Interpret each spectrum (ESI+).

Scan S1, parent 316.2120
57.0701 = 3 = C4H9+; 58.0654 = 2; 60.0446 = 2; 62.0601 = 5 = C2H8NO+; 67.0543 = 2; 70.0651 = 7 = C4H8N+; 76.0752 = 1; 81.0698 = 16 = C6H9+; 84.0806 = 9 = C5H10N+; 85.0283 = 4 = C4H5O2+; 85.0647 = 3; 86.0965 = 3 = C5H12N+; 87.0439 = 2; 95.0853 = 3; 97.0378 = 2; 99.0439 = 5 = C5H7O2+; 101.1254 = 1; 102.0912 = 73 = C5H12NO+; 115.0385 = 7 = C5H7O3+; 116.0708 = 2; 116.1068 = 12 = C6H14NO+; 123.1166 = 18 = C9H15+; 128.1063 = 4 = C7H14NO+; 159.0647 = 7 = C7H11O4+; 159.0765 = 2; 176.0918 = 3 = C7H14NO4+; 216.1226 = 20 = C10H18NO4+; 316.2113 = 100 = precursor
Interpretation: Tentatively COC(=O)CCC(=O)OCCN1C(C)(C)CC(O)CC1(C)C or a related isomer (C16H29NO5, [M+H]+). RT 3.5 min.
Possible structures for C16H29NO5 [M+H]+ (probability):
COC(=O)CCC(=O)OCCN1C(C)(C)CC(O)CC1(C)C 0.32
C=C(CC(=O)OC)OOCCN1C(C)(C)CC(O)CC1(C)C 0.06
COC(=O)CCC(=O)OCCN1C(C)(C)CCC(O)C1(C)C 0.05
COC(=O)CCC(=O)OC1CC(C)(C)N(CCO)C(C)(C)C1 (in silico) 0.03
not listed 0.54

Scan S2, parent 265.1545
55.0545 = 10 = C4H7+; 69.0699 = 4; 72.0807 = 100 = C4H10N+; 81.0695 = 2; 83.0853 = 3; 95.0855 = 4; 109.1009 = 2; 120.0805 = 20 = C8H10N+; 121.1007 = 3; 122.0709 = 9; 130.0494 = 3; 135.1168 = 2; 144.0477 = 3; 166.0858 = 11 = C9H12NO2+ (loss of C5H9NO); 265.1547 = 6 = precursor
Interpretation: Likely Valylphenylalanine, CC(C)C(N)C(=O)NC(Cc1ccccc1)C(=O)O or a close isomer (C14H20N2O3, [M+H]+). Likely class: Carboxylic acids and derivatives. RT 3.6 min.
Possible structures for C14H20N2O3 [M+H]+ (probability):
Valylphenylalanine, CC(C)C(N)C(=O)NC(Cc1ccccc1)C(=O)O 0.75
not listed 0.25

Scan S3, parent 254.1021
71.0490 = 4; 91.0540 = 8 = C7H7+; 119.0491 = 11 = C8H7O+; 123.0439 = 6 = C7H7O2+; 136.0755 = 100 = C8H10NO+; 165.0547 = 9 = C9H9O3+ (loss of C3H7NO2); 182.0810 = 6 = C9H12NO3+ (loss of C3H4O2); 208.0964 = 52 = C11H14NO3+ (loss of CH2O2); 254.1021 = 4 = precursor
Interpretation: [M+H]+ of C12H15NO5; best candidate, uncertain: N-Lactoyl-tyrosine (N-Lac-Tyr), CC(O)C(=O)NC(Cc1ccc(O)cc1)C(=O)O. Likely class: Carboxylic acids and derivatives. RT 3.3 min.
Possible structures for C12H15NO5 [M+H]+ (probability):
N-Lactoyl-tyrosine (N-Lac-Tyr), CC(O)C(=O)NC(Cc1ccc(O)cc1)C(=O)O 0.65
not listed 0.35

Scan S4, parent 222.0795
56.0496 = 63 = C3H6N+; 58.0652 = 17 = C3H8N+; 61.0107 = 55 = C2H5S+; 69.0696 = 5 = C5H9+; 72.0440 = 6 = C3H6NO+; 74.0237 = 8 = C2H4NO2+; 84.0443 = 9 = C4H6NO+; 91.0541 = 12 = C7H7+; 100.9274 = 4; 102.0550 = 11 = C4H8NO2+; 104.0526 = 100 = C4H10NS+; 107.0485 = 5 = C7H7O+; 108.8529 = 4; 110.0600 = 18 = C6H8NO+; 119.0491 = 11 = C8H7O+; 123.0596 = 4; 128.0704 = 84 = C6H10NO2+ (loss of C2H6O2S); 130.0495 = 6 = C5H8NO3+ (loss of C3H8OS); 133.0311 = 20 = C5H9O2S+ (*C(CCSC)C(=O)O); 135.0437 = 7 = C8H7O2+ (loss of H9NO2S); 147.0437 = 19; 150.0582 = 19 = C5H12NO2S+ (*NC(CCSC)C(=O)O); 165.8504 = 4; 174.0757 = 83 = C7H12NO4+ (loss of CH4S); 176.0733 = 43 = C7H14NO2S+ (loss of CH2O2); 178.1229 = 10; 192.0428 = 4; 202.2428 = 4
Interpretation: Likely N-lactoyl-Methionine, CSCCC(NC(=O)C(C)O)C(=O)O (C8H15NO4S, [M+H]+). Likely class: Carboxylic acids and derivatives. RT 3.4 min.
Possible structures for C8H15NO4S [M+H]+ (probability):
N-lactoyl-Methionine, CSCCC(NC(=O)C(C)O)C(=O)O 0.75
not listed 0.25

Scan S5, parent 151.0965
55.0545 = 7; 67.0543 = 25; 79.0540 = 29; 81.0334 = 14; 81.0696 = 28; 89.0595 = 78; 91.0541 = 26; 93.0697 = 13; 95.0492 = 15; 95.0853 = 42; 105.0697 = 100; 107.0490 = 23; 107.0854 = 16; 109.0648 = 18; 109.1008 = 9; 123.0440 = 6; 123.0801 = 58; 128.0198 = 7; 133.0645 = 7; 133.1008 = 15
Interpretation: Composition C6H15O4+; not identified further. Some main peaks are unassigned, so the spectrum may be mixed. RT 3.5 min.

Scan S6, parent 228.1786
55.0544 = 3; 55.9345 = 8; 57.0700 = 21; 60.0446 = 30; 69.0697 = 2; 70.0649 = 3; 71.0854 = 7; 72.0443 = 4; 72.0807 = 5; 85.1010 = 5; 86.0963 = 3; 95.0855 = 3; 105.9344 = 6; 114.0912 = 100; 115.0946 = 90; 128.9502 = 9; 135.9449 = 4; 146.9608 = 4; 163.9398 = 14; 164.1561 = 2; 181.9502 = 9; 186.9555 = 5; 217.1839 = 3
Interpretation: Composition C12H23N2O2+; not identified further. What was isolated is the M+1 isotope of that ion. RT 3.3 min.

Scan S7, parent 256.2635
57.0700 = 11 = C4H9+; 69.0700 = 3 = C5H9+; 71.0853 = 2 = C5H11+; 74.0596 = 3 = C3H8NO+; 81.0698 = 3 = C6H9+; 81.9905 = 2; 83.0854 = 2 = C6H11+; 88.0755 = 10 = C4H10NO+; 102.0911 = 13 = C5H12NO+; 116.1067 = 3 = C6H14NO+; 123.1172 = 3 = C9H15+; 135.8599 = 2; 175.1014 = 2; 193.1379 = 2; 256.2630 = 100 = precursor
Interpretation: Likely Palmitamide, CCCCCCCCCCCCCCCC(N)=O or a close isomer (C16H33NO, [M+H]+). Likely class: Fatty Acyls. RT 3.5 min.
Possible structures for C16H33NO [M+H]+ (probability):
Palmitamide, CCCCCCCCCCCCCCCC(N)=O 0.85
not listed 0.15

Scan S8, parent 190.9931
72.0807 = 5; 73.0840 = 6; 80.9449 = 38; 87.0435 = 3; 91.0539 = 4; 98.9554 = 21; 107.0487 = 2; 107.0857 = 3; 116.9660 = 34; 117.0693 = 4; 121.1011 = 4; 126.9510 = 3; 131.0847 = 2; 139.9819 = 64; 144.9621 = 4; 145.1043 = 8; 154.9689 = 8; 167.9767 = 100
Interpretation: Likely inorganic or metal-containing ion. RT 3.5 min.

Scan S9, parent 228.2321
55.9346 = 3; 57.0161 = 1; 57.0702 = 10 = C4H9+; 60.0445 = 14 = C2H6NO+; 71.0489 = 1 = C4H7O+; 71.0855 = 4 = C5H11+; 72.0442 = 1 = C3H6NO+; 74.9526 = 2; 81.0698 = 1 = C6H9+; 85.1010 = 2 = C6H13+; 105.9343 = 2; 109.8637 = 1; 114.0915 = 5 = C6H12NO+; 115.0942 = 3; 128.9504 = 3; 135.9456 = 2; 138.9780 = 1; 163.9400 = 7; 181.9502 = 3; 186.9562 = 2; 228.2318 = 100 = precursor
Interpretation: Tentatively N-dodecylacetamide, CCCCCCCCCCCCNC(C)=O or a related isomer (C14H29NO, [M+H]+). RT 3.4 min.
Possible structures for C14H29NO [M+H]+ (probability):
N-dodecylacetamide, CCCCCCCCCCCCNC(C)=O 0.51
CC(=O)NCCCCCCCCCC(C)C (in silico) 0.03
not listed 0.46

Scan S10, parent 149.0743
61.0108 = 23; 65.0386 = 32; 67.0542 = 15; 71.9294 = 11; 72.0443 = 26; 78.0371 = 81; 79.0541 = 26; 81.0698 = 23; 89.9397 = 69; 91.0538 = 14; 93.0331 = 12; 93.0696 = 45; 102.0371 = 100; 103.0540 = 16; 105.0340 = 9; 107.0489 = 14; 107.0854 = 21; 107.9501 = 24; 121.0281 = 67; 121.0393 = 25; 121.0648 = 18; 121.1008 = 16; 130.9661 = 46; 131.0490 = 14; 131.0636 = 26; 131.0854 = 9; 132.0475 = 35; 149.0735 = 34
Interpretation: Likely 3-amino-N-(2-sulfanylethyl)propanamide, NCCC(=O)NCCS (C5H12N2OS, [M+H]+). RT 3.4 min.

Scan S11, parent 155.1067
55.0544 = 18 = C4H7+; 57.0700 = 6 = C4H9+ (loss of C5H6O2); 59.0493 = 6 = C3H7O+ (loss of C6H8O); 67.0542 = 100 = C5H7+ (loss of C4H8O2); 69.0698 = 5 = C5H9+ (loss of C4H6O2); 71.0492 = 6 = C4H7O+ (loss of C5H8O); 72.9370 = 41; 79.0542 = 8 = C6H7+ (loss of C3H8O2); 81.0698 = 35 = C6H9+ (loss of C3H6O2); 85.0284 = 6 = C4H5O2+ (loss of C5H10); 85.0647 = 5 = C5H9O+ (loss of C4H6O); 90.9474 = 5; 91.0542 = 8 = C7H7+ (loss of C2H8O2); 93.0697 = 4 = C7H9+ (loss of C2H6O2); 95.0490 = 10 = C6H7O+ (loss of C3H8O); 95.0853 = 20 = C7H11+ (loss of C2H4O2); 109.0650 = 14 = C7H9O+ (loss of C2H6O); 109.1010 = 41 = C8H13+ (loss of CH2O2); 111.0439 = 8 = C6H7O2+ (loss of C3H8); 111.0803 = 5 = C7H11O+ (loss of C2H4O); 113.9634 = 43; 114.0913 = 17; 119.0854 = 7 = C9H11+ (loss of 2 H2O); 127.0749 = 6 = C7H11O2+ (loss of C2H4); 131.9733 = 15; 137.0596 = 6; 137.0960 = 8 = C9H13O+ (loss of H2O); 155.1065 = 7 = precursor
Interpretation: Likely formula C9H14O2 ([M+H]+, ion C9H15O2+). RT 3.5 min.

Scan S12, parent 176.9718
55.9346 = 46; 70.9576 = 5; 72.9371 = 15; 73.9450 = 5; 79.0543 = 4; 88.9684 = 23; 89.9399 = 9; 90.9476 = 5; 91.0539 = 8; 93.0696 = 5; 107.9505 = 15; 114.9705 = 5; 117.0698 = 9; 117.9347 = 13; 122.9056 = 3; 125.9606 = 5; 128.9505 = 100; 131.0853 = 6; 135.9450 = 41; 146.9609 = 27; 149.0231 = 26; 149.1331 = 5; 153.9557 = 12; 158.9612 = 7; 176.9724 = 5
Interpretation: Likely inorganic or metal-containing ion. RT 3.4 min.

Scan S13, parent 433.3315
57.0700 = 65 = C4H9+; 70.0652 = 8; 71.0854 = 100 = C5H11+; 84.0810 = 5; 85.1010 = 69 = C6H13+; 127.1478 = 16 = C9H19+; 128.1451 = 5; 137.9419 = 5; 141.1637 = 16 = C10H21+; 149.0233 = 65 = C8H5O3+; 167.0343 = 5 = C8H7O4+; 189.2114 = 4; 299.0541 = 5; 433.3324 = 8 = precursor
Interpretation: Likely formula C27H44O4 ([M+H]+, ion C27H45O4+). Likely class: Benzene and substituted derivatives. RT 3.5 min.
Possible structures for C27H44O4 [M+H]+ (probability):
CC(C)CCCCCCCOC(=O)c1ccccc1C(=O)OCCCCCCC(C)C 0.14
2-O-decyl 1-O-nonyl benzene-1,2-dicarboxylate, CCCCCCCCCCOC(=O)c1ccccc1C(=O)OCCCCCCCCC 0.09
not listed 0.77

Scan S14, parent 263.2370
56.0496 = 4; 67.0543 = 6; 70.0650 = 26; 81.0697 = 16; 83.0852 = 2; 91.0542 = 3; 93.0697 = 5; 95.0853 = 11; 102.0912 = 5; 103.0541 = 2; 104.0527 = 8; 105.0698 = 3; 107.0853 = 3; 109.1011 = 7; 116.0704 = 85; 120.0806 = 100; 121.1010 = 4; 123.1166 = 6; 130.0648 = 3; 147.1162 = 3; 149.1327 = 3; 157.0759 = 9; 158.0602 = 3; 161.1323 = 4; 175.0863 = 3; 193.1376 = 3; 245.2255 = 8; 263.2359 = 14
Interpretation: Low-mass fragments fit 123.1166 C9H15+, 109.1011 C8H13+, 95.0853 C7H11+, 93.0697 C7H9+, 81.0697 C6H9+, 67.0543 C5H7+. RT 3.6 min.

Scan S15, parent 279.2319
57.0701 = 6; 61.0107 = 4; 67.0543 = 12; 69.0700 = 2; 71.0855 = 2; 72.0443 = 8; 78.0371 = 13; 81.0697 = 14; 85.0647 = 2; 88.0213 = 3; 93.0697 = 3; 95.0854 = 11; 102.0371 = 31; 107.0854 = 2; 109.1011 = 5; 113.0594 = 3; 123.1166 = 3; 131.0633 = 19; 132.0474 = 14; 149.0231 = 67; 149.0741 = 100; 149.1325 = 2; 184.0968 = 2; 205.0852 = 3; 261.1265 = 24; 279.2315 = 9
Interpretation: Composition C18H31O2+; not identified further. This scan alone may not settle the call. Some main peaks are unassigned, so the spectrum may be mixed. RT 3.5 min.

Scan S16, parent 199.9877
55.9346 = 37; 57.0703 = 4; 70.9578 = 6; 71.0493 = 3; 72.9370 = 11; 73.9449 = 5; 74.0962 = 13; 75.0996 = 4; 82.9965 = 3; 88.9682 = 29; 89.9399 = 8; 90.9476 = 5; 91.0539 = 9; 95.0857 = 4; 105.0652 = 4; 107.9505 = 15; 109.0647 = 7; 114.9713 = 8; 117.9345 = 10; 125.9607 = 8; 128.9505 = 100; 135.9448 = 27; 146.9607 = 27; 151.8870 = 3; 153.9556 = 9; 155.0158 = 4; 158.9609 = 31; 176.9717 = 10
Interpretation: Likely inorganic or metal-containing ion. RT 3.3 min.

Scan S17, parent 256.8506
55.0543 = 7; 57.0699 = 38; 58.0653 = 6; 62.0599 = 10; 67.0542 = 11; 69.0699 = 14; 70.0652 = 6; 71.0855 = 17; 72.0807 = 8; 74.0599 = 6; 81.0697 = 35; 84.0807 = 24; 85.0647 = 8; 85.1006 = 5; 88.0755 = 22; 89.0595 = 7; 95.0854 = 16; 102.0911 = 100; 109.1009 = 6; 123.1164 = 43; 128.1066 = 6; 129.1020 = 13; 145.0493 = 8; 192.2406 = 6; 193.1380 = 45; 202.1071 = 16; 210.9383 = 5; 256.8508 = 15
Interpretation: Low-mass fragments fit 55.0543 C4H7+. RT 3.5 min.

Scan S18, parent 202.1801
54.0542 = 3; 57.0700 = 24 = C4H9+; 62.0601 = 100 = C2H8NO+; 67.0542 = 7 = C5H7+; 74.9958 = 3; 79.0540 = 3; 81.0697 = 15 = C6H9+; 85.0646 = 7 = C5H9O+; 102.0914 = 6 = C5H12NO+; 123.1166 = 19 = C9H15+ (loss of C2H9NO2); 146.1172 = 5 = C7H16NO2+ (loss of C4H8); 202.1800 = 29 = precursor
Interpretation: Likely 4-Hydroxy-1-(2-hydroxyethyl)-2,2,6,6-tetramethylpiperidine, CC1(C)CC(O)CC(C)(C)N1CCO (C11H23NO2, [M+H]+). RT 3.6 min.
Possible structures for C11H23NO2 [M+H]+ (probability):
4-Hydroxy-1-(2-hydroxyethyl)-2,2,6,6-tetramethylpiperidine, CC1(C)CC(O)CC(C)(C)N1CCO 0.85
not listed 0.15

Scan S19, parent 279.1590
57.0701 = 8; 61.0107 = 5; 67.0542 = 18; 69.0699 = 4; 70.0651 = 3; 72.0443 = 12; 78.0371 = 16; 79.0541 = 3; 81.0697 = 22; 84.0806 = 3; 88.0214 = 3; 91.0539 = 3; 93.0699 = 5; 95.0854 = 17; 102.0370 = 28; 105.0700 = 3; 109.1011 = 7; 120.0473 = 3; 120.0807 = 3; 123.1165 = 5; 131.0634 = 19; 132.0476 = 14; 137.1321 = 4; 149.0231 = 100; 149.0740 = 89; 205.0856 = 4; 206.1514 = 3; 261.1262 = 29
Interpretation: Likely formula C16H22O4 ([M+H]+, ion C16H23O4+). Some main peaks are unassigned, so the spectrum may be mixed. RT 3.4 min.

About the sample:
Source: Mus musculus
MS platform: Q Exactive
Study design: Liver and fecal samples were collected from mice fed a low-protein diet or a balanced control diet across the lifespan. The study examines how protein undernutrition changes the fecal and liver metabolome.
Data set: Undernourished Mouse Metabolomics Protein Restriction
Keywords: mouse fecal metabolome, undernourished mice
